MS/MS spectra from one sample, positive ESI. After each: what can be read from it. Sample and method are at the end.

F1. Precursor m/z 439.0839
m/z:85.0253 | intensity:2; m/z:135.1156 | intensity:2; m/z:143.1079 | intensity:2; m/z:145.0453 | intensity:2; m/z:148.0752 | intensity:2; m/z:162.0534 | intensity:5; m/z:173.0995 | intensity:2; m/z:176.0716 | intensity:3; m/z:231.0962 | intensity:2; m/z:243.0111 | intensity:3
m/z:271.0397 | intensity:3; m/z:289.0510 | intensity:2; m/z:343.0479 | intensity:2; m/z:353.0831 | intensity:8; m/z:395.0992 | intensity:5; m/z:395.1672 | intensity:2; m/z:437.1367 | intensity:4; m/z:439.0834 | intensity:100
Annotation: Ion formula C17H20NaO12+; adduct and structure open. This scan alone may not settle the call. Retention time: 2.5 min.

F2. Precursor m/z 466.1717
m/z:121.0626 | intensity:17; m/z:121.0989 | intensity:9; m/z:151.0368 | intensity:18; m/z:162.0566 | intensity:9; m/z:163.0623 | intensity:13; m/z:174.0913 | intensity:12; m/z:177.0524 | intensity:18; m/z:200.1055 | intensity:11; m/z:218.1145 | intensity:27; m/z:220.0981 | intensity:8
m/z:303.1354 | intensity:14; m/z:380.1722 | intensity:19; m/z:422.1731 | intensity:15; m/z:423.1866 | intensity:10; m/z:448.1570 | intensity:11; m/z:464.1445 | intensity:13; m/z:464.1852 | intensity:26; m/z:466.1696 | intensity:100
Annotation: [M+H]+ of C24H24FN5O2S; best candidate, uncertain: Trelanserin, NC(=O)Cn1c(=O)cc(CCN2CCN(c3nccc4sccc34)CC2)c2ccc(F)cc21. Retention time: 1.9 min.
Fragment ions: 220.0981 = C10H11FN5+; 303.1354 = C21H19O2+; 448.1570 = C24H23FN5OS+ (H2O lost); 466.1696 = C24H25FN5O2S+ precursor
Chance of each structure for C24H24FN5O2S [M+H]+: Trelanserin, NC(=O)Cn1c(=O)cc(CCN2CCN(c3nccc4sccc34)CC2)c2ccc(F)cc21: 56%; other: 44%

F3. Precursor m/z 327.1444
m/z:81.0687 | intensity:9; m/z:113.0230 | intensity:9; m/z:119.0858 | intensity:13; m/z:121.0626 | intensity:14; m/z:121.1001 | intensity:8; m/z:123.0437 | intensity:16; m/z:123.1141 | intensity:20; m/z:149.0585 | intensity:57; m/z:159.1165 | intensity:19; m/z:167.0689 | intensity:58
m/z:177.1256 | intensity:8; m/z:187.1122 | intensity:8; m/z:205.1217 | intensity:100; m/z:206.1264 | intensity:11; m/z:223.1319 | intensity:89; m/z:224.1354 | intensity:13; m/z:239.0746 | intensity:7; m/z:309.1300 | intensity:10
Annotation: Tentative composition C16H23O7+. Retention time: 2.0 min.
Fragment ions: 81.0687 = C6H9+; 113.0230 = C5H5O3+; 119.0858 = C9H11+; 121.1001 = C9H13+; 123.0437 = C7H7O2+; 149.0585 = C9H9O2+; 159.1165 = C12H15+; 167.0689 = C9H11O3+; 177.1256 = C12H17O+; 187.1122 = C13H15O+; 205.1217 = C13H17O2+; 223.1319 = C13H19O3+

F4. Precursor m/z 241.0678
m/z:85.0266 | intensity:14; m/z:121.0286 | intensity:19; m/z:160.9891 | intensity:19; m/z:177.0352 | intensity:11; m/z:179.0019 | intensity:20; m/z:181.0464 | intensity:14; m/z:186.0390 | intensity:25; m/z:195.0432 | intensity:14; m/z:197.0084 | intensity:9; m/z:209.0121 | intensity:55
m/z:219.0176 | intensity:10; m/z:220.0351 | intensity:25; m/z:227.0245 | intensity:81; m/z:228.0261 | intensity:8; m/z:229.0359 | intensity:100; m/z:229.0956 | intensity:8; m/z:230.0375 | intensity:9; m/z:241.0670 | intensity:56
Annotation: Tentative composition C9H14NaO6+. This scan alone may not settle the call. Much of the strong signal is not assigned to this ion. Retention time: 2.5 min.

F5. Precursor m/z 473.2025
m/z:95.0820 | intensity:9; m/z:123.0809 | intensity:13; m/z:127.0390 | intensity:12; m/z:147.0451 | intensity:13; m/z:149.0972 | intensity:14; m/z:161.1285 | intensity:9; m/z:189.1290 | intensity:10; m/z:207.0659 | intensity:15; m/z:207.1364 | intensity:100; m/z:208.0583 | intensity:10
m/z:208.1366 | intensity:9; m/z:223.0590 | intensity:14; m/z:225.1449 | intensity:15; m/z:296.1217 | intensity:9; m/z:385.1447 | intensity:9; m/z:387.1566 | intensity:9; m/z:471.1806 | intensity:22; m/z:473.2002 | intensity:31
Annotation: Tentative composition C22H33O11+. Retention time: 2.4 min.
Fragment ions: 123.0809 = C8H11O+; 127.0390 = C6H7O3+; 147.0451 = C9H7O2+; 149.0972 = C10H13O+; 207.0659 = C11H11O4+; 207.1364 = C13H19O2+; 223.0590 = C11H11O5+; 473.2002 = C22H33O11+ precursor

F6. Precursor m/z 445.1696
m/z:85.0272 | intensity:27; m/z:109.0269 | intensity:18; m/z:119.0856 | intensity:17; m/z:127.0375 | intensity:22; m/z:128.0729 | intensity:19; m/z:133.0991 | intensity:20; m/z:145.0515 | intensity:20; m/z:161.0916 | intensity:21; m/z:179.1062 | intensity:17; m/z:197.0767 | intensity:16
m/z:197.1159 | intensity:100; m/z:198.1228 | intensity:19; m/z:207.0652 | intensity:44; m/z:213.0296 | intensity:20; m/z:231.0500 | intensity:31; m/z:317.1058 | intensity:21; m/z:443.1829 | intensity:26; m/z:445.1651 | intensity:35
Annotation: Tentative composition C20H29O11+. Retention time: 2.3 min.

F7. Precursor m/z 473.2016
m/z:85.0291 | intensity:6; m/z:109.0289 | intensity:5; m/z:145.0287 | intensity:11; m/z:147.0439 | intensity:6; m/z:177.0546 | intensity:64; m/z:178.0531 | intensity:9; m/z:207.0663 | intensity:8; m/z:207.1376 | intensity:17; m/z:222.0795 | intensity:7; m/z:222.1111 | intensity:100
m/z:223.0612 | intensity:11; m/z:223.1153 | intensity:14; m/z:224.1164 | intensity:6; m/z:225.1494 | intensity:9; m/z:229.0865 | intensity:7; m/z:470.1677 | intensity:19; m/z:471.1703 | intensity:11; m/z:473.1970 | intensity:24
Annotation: Tentative composition C22H33O11+. This scan alone may not settle the call. Retention time: 2.2 min.
Fragment ions: 85.0291 = C4H5O2+; 109.0289 = C6H5O2+; 145.0287 = C9H5O2+; 147.0439 = C9H7O2+; 177.0546 = C10H9O3+; 207.0663 = C11H11O4+; 207.1376 = C13H19O2+; 223.0612 = C11H11O5+; 225.1494 = C13H21O3+; 229.0865 = C14H13O3+; 473.1970 = C22H33O11+ precursor

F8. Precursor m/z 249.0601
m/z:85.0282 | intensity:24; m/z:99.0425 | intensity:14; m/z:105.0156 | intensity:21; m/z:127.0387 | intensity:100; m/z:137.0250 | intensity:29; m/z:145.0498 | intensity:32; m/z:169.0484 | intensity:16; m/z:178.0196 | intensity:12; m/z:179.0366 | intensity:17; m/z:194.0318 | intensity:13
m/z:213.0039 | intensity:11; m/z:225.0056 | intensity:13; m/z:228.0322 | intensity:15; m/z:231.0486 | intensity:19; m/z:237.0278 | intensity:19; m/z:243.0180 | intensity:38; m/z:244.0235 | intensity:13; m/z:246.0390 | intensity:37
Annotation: Tentative composition C9H13O8+. Retention time: 2.4 min.

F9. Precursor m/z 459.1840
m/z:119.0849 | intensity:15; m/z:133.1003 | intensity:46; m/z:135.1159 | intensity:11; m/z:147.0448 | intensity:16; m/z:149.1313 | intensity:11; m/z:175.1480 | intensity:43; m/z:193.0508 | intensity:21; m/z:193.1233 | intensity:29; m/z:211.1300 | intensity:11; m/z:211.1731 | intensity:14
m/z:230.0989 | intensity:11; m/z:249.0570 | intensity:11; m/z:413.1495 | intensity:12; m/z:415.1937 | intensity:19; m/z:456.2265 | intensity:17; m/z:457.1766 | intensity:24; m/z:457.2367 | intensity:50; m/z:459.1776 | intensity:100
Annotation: Mass differences fit CO2 to 415.1937. Retention time: 2.2 min.

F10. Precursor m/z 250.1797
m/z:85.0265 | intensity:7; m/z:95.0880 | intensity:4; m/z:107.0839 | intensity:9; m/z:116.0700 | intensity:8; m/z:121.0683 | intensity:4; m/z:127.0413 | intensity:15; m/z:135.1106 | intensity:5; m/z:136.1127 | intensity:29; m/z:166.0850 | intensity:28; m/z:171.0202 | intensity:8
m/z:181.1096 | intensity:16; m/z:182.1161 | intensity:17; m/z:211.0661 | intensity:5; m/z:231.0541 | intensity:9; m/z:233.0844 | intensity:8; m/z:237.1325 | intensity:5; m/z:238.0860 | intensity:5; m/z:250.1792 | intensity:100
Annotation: Tentative composition C15H24NO2+. Retention time: 2.5 min.

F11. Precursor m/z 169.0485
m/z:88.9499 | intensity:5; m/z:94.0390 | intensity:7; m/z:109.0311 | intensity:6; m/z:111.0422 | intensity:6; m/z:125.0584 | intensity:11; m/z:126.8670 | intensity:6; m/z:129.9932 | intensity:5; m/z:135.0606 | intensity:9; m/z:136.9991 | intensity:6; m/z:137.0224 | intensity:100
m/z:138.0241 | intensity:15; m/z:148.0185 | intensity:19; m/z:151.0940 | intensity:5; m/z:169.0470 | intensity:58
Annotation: Mass differences fit CH4O to 137.0224, CO2 to 125.0584. Ranked ion formulas (unconfirmed): C8H9O4+, score 0.32. Retention time: 2.5 min.

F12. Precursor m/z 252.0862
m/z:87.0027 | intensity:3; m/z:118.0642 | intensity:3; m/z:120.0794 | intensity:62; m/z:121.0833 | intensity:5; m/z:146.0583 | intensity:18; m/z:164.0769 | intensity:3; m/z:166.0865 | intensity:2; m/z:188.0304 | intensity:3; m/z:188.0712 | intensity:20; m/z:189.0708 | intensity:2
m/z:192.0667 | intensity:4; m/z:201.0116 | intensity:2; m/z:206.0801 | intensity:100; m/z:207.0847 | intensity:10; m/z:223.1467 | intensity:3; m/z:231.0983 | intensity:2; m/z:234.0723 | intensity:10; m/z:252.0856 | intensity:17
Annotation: [M+H]+ of C12H13NO5, probably n-carboxyacetyl-d-phenylalanine, O=C(O)CC(=O)NC(Cc1ccccc1)C(=O)O. Likely class: Carboxylic acids and derivatives. Retention time: 2.1 min.
Fragment ions: 120.0794 = C8H10N+ phenylalanine immonium; 188.0712 = C11H10NO2+ (CH2O2 + H2O lost); 206.0801 = C11H12NO3+ (CH2O2 lost); 252.0856 = C12H14NO5+ precursor
Chance of each structure for C12H13NO5 [M+H]+: n-carboxyacetyl-d-phenylalanine, O=C(O)CC(=O)NC(Cc1ccccc1)C(=O)O: 73%; other: 27%

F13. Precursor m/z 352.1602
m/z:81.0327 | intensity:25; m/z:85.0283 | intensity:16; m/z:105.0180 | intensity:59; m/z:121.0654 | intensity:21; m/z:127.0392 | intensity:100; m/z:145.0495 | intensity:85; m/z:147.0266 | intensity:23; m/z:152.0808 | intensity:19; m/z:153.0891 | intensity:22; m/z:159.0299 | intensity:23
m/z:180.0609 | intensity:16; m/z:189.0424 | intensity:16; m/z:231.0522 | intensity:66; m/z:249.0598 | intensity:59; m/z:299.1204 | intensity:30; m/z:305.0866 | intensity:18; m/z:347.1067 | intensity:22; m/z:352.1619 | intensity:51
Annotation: Ion formula C14H26NO9+; adduct and structure open. This scan alone may not settle the call. Retention time: 2.2 min.
Fragment ions: 81.0327 = C5H5O+; 85.0283 = C4H5O2+; 105.0180 = C3H5O4+; 121.0654 = C8H9O+; 127.0392 = C6H7O3+; 145.0495 = C6H9O4+; 159.0299 = C6H7O5+; 249.0598 = C9H13O8+; 352.1619 = C14H26NO9+ precursor

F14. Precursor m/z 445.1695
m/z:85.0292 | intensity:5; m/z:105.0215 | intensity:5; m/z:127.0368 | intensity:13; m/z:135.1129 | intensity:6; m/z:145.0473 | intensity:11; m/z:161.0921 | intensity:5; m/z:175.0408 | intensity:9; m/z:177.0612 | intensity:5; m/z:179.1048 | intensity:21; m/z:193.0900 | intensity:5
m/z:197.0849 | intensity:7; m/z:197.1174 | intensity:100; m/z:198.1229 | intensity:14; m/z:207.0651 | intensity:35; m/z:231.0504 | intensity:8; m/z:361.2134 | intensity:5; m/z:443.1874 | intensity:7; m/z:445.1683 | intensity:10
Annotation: Tentative composition C20H29O11+. Retention time: 2.3 min.
Fragment ions: 85.0292 = C4H5O2+; 179.1048 = C11H15O2+; 197.1174 = C11H17O3+; 207.0651 = C11H11O4+; 231.0504 = C9H11O7+; 445.1683 = C20H29O11+ precursor

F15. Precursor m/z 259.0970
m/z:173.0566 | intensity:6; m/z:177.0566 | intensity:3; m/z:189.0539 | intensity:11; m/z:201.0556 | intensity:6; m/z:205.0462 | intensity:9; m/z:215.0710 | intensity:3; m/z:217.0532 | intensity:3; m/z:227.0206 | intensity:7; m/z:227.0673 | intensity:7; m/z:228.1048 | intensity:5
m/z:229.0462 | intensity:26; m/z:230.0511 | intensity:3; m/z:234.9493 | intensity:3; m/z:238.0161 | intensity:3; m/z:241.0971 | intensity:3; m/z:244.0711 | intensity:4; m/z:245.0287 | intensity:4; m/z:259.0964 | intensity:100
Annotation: Tentative composition C15H15O4+. Possibly formed in the source. Retention time: 2.4 min.

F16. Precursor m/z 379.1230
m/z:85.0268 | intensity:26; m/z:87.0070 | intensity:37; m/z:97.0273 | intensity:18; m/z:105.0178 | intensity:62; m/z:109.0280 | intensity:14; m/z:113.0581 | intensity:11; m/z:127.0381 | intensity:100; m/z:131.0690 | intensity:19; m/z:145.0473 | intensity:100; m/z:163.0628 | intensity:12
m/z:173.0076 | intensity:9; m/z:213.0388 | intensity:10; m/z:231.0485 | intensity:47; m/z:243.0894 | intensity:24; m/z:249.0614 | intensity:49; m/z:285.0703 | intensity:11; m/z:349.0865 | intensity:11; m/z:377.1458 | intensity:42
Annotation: Likely formula C15H22O11 ([M+H]+, ion C15H23O11+). Retention time: 1.9 min.
Fragment ions: 87.0070 = C3H3O3+; 97.0273 = C5H5O2+; 105.0178 = C3H5O4+; 109.0280 = C6H5O2+; 113.0581 = C6H9O2+; 127.0381 = C6H7O3+; 131.0690 = C6H11O3+; 173.0076 = C6H5O6+; 213.0388 = C9H9O6+; 231.0485 = C9H11O7+; 249.0614 = C9H13O8+

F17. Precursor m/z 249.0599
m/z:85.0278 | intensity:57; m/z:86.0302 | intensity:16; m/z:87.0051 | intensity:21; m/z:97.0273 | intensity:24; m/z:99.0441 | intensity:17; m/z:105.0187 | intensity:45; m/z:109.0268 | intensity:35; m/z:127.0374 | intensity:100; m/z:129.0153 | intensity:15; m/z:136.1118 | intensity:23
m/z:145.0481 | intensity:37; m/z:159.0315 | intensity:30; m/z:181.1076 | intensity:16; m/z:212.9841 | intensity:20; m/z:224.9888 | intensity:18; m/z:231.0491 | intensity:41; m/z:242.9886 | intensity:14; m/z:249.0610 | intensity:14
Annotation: Tentative composition C9H13O8+. Retention time: 2.5 min.
Fragment ions: 85.0278 = C4H5O2+; 97.0273 = C5H5O2+; 99.0441 = C5H7O2+; 105.0187 = C3H5O4+; 127.0374 = C6H7O3+; 145.0481 = C6H9O4+; 231.0491 = C9H11O7+ (H2O lost); 249.0610 = C9H13O8+ precursor

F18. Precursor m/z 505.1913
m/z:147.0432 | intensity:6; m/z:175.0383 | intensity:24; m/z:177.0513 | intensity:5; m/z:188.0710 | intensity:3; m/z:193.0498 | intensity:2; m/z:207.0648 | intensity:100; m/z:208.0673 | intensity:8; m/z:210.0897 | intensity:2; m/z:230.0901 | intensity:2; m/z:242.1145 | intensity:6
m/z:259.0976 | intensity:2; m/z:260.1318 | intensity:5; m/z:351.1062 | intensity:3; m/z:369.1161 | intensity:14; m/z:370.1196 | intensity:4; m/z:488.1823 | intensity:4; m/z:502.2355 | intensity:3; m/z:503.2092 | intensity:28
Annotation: [M+H]+ of C22H32O13; a weak lead is COc1cc(C=CC(=O)OCC2OC(OCC(O)C(C)(O)CO)C(O)C(O)C2O)cc(OC)c1O or something close to it. Likely class: Fatty Acyls. Retention time: 2.2 min.
Fragment ions: 147.0432 = C9H7O2+; 175.0383 = C10H7O3+; 207.0648 = C11H11O4+; 369.1161 = C17H21O9+
Chance of each structure for C22H32O13 [M+H]+: COc1cc(C=CC(=O)OCC2OC(OCC(O)C(C)(O)CO)C(O)C(O)C2O)cc(OC)c1O: 25%; COc1cc(C=CC(=O)OCC2OC(OCC(C)(O)C(O)CO)C(O)C(O)C2O)cc(OC)c1O: 10%; other: 65%

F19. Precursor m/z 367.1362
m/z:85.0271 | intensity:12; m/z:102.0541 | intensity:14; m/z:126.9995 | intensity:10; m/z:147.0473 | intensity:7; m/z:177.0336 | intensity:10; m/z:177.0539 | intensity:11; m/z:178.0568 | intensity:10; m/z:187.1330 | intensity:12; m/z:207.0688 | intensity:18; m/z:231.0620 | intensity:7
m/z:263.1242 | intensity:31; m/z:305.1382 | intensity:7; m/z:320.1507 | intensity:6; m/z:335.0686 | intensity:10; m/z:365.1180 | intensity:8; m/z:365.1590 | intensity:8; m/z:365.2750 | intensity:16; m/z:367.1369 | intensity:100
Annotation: Tentative composition C16H24NaO8+. This scan alone may not settle the call. Retention time: 2.0 min.

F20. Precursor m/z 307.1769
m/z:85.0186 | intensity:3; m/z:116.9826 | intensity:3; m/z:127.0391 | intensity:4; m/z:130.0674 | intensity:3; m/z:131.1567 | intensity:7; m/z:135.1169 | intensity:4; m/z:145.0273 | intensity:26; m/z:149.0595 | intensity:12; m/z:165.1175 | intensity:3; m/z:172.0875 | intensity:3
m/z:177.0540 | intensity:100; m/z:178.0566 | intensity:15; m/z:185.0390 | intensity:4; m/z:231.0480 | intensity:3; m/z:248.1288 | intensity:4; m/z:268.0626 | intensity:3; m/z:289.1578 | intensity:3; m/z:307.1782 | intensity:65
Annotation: [M+H]+ of C15H22N4O3, probably Feruloyl agmatine, COc1cc(C=CC(=O)NCCCCNC(=N)N)ccc1O. Likely class: Cinnamic acids and derivatives. Retention time: 1.9 min.
Fragment ions: 135.1169 = C10H15+; 145.0273 = C9H5O2+; 149.0595 = C9H9O2+ (*C=Cc1ccc(O)c(OC)c1); 177.0540 = C10H9O3+ feruloyl acylium; 307.1782 = C15H23N4O3+ precursor
Chance of each structure for C15H22N4O3 [M+H]+: Feruloyl agmatine, COc1cc(C=CC(=O)NCCCCNC(=N)N)ccc1O: 81%; other: 19%

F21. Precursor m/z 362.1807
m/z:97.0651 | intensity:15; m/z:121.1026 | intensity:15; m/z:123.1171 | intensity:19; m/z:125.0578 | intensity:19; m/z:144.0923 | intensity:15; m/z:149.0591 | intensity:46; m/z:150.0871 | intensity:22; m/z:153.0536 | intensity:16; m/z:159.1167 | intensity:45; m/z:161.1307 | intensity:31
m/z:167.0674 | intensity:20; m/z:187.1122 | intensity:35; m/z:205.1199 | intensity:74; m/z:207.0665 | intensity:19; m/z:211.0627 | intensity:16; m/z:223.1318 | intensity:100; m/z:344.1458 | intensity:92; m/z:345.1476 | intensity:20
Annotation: Likely formula C16H24O8 ([M+NH4]+, ion C16H28NO8+). This scan alone may not settle the call. Retention time: 2.0 min.
Fragment ions: 97.0651 = C6H9O+; 123.1171 = C9H15+; 149.0591 = C9H9O2+; 153.0536 = C8H9O3+; 159.1167 = C12H15+; 187.1122 = C13H15O+; 223.1318 = C13H19O3+

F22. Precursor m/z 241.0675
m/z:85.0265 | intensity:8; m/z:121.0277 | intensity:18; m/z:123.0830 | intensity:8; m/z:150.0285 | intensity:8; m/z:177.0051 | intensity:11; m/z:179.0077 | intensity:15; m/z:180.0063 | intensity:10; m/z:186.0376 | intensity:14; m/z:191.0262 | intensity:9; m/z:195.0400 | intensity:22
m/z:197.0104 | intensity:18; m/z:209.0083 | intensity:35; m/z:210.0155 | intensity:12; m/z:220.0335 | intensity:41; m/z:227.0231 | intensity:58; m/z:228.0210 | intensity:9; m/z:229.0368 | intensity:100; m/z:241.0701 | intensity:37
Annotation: Tentative composition C9H14NaO6+. This scan alone may not settle the call. Much of the strong signal is not assigned to this ion. Retention time: 2.6 min.

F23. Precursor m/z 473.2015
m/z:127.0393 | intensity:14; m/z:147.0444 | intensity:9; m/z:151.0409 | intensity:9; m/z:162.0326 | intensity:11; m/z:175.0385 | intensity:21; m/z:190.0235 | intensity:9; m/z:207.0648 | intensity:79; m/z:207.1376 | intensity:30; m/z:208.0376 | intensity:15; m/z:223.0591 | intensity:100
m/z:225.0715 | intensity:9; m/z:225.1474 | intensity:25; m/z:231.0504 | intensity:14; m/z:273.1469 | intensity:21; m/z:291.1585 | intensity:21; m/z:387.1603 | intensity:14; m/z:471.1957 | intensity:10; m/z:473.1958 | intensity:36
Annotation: Ion formula C22H33O11+; adduct and structure open. This scan alone may not settle the call. Retention time: 2.4 min.
Fragment ions: 127.0393 = C6H7O3+; 147.0444 = C9H7O2+; 175.0385 = C10H7O3+; 207.0648 = C11H11O4+; 207.1376 = C13H19O2+; 223.0591 = C11H11O5+; 225.1474 = C13H21O3+; 231.0504 = C9H11O7+; 273.1469 = C17H21O3+; 291.1585 = C17H23O4+; 473.1958 = C22H33O11+ precursor

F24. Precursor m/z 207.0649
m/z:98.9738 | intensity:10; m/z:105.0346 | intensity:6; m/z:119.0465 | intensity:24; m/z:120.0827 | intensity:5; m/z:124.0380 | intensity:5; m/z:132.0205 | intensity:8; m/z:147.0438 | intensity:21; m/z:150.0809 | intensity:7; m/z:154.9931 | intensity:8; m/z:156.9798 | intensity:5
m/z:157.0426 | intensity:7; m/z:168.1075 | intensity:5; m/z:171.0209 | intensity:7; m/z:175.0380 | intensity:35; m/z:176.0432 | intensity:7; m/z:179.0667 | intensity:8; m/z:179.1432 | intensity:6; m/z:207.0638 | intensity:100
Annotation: Mass differences fit CH4O to 175.0380, C2H4O2 to 147.0438. Retention time: 2.2 min.

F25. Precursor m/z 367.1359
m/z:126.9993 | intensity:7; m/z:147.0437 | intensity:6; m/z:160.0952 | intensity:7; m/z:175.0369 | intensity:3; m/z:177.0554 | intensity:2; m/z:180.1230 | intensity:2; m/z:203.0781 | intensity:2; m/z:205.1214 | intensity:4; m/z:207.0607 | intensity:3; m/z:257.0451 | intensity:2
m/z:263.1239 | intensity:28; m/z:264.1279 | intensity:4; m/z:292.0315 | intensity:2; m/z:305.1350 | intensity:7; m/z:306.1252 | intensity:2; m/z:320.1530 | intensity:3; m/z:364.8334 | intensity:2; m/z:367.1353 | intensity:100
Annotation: Tentative composition C16H24NaO8+. Retention time: 2.0 min.
Fragment ions: 126.9993 = C3H4NaO4+; 147.0437 = C9H7O2+; 175.0369 = C8H8NaO3+; 177.0554 = C10H9O3+; 207.0607 = C9H12NaO4+; 263.1239 = C13H20NaO4+; 305.1350 = C15H22NaO5+ (CH2O3 lost); 367.1353 = C16H24NaO8+ precursor

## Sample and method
Organism: Citrus sinensis
MS platform: maXis 4G
Preparation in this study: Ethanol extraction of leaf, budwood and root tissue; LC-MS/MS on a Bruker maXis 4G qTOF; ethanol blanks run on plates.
Sample: strain: Valencia scion; material: Leaf; setting: orchard grove; extract: ethanol; disease rating: 3.5; genotype: rootstock Swingle
Dataset: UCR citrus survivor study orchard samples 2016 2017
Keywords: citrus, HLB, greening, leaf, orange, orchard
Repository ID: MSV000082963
